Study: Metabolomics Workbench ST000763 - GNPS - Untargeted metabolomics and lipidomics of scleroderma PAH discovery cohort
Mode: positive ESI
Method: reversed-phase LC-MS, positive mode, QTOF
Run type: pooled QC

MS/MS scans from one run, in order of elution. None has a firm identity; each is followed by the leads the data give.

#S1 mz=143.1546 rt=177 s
{59.064, 8}; {59.072, 2}; {60.052, 1}; {60.080, 1} C3H10N+ (C5H9N lost); {83.025, 1}; {84.081, 5} C5H10N+ (C3H9N lost); {101.108, 12} C5H13N2+ (C3H6 lost); {102.090, 5}; {143.153, 100} C8H19N2+ precursor
ID: Ion C8H19N2+, likely [M+H]+ of C8H18N2; structure open. Likely class: Organonitrogen compounds.
Candidates for C8H18N2 [M+H]+, with the chance of each: 6% N,N'-di(propan-2-yl)ethene-1,2-diamine, CC(C)NC=CNC(C)C; 6% N,N'-di(propan-2-yl)ethanimidamide, CC(=NC(C)C)NC(C)C; 88% something else

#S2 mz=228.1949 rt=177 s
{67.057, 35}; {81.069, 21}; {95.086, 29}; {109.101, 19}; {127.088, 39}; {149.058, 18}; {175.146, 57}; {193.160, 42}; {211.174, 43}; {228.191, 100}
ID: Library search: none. No confident formula. Fragments with one fitting formula: 109.101 C8H13+, 95.086 C7H11+.

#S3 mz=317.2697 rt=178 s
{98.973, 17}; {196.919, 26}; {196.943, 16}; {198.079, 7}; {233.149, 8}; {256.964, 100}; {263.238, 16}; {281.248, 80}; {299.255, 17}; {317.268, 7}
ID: Ion C18H37O4+, likely [M+H]+ of C18H36O4; structure open.

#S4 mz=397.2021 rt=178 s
{59.063, 3}; {69.038, 3}; {107.081, 4}; {115.044, 3}; {119.086, 45} C9H11+; {133.068, 11}; {256.964, 3}; {263.134, 14}; {277.074, 3}; {397.202, 100} C24H29O5+ precursor
ID: Ion formula C24H29O5+; adduct and structure open. A better scan would help confirm this.

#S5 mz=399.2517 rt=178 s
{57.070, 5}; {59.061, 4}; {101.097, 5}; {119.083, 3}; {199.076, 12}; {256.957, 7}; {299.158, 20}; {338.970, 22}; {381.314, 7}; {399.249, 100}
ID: Ion formula C18H40O7P+; adduct and structure open. A better scan would help confirm this.

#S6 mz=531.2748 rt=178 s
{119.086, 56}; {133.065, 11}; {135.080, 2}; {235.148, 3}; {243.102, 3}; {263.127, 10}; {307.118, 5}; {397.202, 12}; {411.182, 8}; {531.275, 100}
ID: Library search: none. Ranked ion formulas (unconfirmed): C33H39O6+ (98% of fragment height). Assuming C33H39O6+: fragment formulas: 411.182 C24H27O6+, 397.202 C24H29O5+, 307.118 C16H19O6+, 263.127 C15H19O4+, 243.102 C15H15O3+, 235.148 C18H19+, 133.065 C9H9O+, 119.086 C9H11+.

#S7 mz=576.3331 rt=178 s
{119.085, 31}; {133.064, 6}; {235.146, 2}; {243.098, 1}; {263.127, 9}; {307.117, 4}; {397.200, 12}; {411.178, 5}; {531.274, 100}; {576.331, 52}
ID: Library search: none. No confident formula. Losses from the precursor: C2H7N to 531.274. Fragments with one fitting formula: 119.085 C9H11+.

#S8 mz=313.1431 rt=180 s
{65.038, 1}; {91.055, 85} C7H7+; {102.091, 2}; {149.022, 100}; {205.086, 37} C12H13O3+; {212.140, 3}; {214.128, 2}; {239.066, 3}; {295.217, 3}; {313.142, 44} C19H21O4+ precursor
ID: Ion formula C19H21O4+; adduct and structure open. A better scan would help confirm this.
